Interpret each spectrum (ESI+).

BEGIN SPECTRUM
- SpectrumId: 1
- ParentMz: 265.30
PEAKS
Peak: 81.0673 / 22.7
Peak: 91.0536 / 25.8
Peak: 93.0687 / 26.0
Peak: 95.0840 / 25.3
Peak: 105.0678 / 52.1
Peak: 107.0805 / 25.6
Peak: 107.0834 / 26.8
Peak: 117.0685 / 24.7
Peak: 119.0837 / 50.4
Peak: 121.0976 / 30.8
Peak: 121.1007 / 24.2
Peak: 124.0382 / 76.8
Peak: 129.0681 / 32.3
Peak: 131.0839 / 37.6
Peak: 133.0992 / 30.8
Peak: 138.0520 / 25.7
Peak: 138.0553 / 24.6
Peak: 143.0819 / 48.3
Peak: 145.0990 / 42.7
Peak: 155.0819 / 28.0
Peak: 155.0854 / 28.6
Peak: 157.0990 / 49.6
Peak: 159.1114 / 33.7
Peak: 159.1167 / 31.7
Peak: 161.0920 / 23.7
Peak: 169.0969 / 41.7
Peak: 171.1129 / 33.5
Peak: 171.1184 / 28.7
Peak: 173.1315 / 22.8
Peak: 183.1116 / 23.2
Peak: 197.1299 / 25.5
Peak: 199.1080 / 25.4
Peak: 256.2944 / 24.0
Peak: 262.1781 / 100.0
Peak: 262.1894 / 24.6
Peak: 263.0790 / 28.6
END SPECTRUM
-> Unknown. tR 1496 s.

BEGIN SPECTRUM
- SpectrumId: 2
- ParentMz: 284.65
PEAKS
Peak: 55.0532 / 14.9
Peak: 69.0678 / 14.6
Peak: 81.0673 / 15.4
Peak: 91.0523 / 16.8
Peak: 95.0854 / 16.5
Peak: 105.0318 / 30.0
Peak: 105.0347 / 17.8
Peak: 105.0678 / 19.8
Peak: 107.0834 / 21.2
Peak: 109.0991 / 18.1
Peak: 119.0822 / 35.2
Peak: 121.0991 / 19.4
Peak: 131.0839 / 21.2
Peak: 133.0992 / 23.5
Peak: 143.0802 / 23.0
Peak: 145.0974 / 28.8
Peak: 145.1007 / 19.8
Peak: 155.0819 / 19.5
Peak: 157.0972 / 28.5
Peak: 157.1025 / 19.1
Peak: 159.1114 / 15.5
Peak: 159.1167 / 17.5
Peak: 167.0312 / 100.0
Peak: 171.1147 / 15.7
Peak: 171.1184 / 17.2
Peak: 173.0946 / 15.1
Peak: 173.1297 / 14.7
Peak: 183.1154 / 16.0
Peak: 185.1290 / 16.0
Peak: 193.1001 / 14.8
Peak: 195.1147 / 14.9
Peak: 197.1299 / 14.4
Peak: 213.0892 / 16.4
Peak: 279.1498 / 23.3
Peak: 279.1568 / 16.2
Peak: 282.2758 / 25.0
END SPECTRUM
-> Unknown. tR 1496 s.

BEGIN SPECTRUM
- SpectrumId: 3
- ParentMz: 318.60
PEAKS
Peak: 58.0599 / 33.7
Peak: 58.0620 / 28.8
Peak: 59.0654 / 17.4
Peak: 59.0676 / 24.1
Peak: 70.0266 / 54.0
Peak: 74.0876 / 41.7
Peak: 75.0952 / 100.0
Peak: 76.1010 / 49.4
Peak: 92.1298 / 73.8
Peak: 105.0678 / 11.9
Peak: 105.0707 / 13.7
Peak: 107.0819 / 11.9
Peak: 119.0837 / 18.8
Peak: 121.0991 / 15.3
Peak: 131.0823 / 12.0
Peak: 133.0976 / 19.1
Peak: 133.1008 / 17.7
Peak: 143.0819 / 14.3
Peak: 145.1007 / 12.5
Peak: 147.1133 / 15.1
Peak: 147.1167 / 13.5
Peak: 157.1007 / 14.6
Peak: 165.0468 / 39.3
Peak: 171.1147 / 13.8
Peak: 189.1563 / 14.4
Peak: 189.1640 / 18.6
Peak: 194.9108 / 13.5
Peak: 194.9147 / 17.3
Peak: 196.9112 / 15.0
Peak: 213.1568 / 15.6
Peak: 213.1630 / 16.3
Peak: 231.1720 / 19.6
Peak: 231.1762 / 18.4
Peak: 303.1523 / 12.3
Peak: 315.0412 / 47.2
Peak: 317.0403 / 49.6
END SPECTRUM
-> By mass alone: 107.0819 C3H11N2O2+. tR 1496 s.

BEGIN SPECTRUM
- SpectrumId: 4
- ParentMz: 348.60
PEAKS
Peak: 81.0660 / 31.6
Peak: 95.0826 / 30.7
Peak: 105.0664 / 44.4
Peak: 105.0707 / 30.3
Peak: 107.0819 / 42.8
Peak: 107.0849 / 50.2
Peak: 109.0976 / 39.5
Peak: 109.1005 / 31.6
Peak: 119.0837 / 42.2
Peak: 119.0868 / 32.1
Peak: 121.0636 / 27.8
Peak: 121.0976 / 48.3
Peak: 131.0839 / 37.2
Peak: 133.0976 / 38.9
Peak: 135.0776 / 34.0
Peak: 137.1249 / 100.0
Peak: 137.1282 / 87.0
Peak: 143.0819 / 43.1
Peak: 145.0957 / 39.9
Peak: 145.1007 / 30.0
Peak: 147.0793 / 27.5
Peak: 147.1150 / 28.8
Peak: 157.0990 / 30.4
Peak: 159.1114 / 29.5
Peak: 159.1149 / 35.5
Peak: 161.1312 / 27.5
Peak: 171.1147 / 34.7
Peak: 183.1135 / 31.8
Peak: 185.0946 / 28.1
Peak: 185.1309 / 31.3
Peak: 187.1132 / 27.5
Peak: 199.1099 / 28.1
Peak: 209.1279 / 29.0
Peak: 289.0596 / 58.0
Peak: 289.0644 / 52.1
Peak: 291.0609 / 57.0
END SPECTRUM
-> By mass alone: 121.0976 C4H13N2O2+, 107.0819 C3H11N2O2+, 105.0664 C3H9N2O2+. tR 1497 s.

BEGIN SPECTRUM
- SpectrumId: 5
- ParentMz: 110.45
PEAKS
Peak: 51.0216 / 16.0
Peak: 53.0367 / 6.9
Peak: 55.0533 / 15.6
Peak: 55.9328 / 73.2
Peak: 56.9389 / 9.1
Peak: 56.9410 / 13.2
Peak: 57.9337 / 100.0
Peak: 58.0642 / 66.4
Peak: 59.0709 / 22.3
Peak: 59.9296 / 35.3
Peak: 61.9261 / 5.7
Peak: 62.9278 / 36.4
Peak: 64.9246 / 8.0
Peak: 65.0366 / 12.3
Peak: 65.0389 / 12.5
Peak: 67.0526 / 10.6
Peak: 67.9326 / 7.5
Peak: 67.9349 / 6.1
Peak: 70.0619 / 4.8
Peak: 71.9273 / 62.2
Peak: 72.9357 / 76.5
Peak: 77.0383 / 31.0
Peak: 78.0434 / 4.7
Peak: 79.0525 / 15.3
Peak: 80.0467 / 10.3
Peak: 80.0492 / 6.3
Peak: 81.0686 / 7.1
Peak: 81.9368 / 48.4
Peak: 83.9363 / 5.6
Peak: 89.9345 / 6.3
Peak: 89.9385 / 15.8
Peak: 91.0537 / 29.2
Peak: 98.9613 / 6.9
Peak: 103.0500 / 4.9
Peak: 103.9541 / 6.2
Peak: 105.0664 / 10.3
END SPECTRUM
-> No annotation. tR 1497 s.

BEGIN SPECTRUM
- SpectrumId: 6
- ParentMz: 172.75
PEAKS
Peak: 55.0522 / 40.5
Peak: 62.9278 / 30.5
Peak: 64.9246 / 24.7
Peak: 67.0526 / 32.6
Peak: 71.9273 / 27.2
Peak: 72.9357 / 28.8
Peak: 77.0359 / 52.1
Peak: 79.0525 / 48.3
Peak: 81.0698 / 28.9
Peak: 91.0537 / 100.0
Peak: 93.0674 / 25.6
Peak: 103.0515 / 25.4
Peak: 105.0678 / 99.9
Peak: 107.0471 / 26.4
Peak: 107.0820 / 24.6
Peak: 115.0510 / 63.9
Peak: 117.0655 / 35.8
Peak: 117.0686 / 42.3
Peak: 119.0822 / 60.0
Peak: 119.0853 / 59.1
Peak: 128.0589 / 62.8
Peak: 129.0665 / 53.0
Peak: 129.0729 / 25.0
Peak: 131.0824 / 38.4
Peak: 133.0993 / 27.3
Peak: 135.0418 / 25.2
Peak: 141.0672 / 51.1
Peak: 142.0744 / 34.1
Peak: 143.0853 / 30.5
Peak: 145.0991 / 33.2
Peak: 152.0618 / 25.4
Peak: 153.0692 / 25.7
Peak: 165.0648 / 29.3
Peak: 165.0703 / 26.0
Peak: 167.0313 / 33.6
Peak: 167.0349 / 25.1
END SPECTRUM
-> Unassigned. tR 1497 s.

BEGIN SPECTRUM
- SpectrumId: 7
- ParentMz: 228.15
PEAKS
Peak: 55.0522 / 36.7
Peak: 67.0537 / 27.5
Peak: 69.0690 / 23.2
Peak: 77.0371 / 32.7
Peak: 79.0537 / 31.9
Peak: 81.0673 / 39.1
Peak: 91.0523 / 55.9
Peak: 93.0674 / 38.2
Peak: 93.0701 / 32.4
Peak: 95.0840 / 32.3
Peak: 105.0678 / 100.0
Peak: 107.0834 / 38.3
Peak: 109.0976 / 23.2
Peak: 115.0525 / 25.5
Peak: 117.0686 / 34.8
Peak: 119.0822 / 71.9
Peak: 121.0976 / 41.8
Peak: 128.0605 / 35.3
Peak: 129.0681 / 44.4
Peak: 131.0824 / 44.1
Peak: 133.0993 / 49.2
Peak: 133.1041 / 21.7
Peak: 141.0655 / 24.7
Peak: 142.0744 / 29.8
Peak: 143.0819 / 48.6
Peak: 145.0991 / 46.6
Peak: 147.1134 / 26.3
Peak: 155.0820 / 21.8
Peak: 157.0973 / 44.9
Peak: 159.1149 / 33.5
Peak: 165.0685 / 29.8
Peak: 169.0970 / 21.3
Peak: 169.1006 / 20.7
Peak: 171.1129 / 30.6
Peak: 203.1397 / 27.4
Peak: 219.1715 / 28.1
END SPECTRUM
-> By mass alone: 121.0976 C4H13N2O2+, 93.0701 C7H9+. tR 1497 s.

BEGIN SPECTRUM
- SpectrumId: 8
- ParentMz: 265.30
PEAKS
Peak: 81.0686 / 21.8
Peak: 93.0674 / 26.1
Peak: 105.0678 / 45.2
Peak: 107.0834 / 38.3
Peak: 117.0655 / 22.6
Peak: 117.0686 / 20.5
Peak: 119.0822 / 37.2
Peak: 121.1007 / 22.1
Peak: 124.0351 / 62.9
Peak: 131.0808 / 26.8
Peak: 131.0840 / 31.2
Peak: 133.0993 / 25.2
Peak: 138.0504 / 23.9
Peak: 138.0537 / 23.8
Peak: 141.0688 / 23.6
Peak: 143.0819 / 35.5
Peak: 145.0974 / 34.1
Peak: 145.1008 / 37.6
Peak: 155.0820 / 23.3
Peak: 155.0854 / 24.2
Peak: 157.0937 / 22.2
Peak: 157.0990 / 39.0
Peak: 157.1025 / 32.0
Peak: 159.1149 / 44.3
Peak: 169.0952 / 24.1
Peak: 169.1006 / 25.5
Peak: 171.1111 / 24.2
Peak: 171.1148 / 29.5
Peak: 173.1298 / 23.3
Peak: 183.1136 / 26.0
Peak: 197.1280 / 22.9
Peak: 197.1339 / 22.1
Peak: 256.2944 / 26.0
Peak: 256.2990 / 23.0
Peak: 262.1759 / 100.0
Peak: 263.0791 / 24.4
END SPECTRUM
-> Not annotated. tR 1497 s.

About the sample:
Organism listed for the study: Water
Run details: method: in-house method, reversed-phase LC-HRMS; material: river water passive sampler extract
